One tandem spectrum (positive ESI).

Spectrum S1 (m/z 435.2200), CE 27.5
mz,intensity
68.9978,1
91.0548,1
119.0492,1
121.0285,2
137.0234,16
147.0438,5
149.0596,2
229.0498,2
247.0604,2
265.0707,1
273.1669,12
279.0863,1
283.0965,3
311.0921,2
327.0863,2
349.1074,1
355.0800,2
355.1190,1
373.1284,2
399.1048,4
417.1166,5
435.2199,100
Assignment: Neutral losses: C6H10O5 to 273.1669. Fragments with one fitting formula: 91.0548 C7H7+. Ranked ion formulas (unconfirmed): C24H35O5S+ (48% of fragment height).

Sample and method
Source given for the study: Scutellaria barbata
MS platform: Q Exactive
Dataset: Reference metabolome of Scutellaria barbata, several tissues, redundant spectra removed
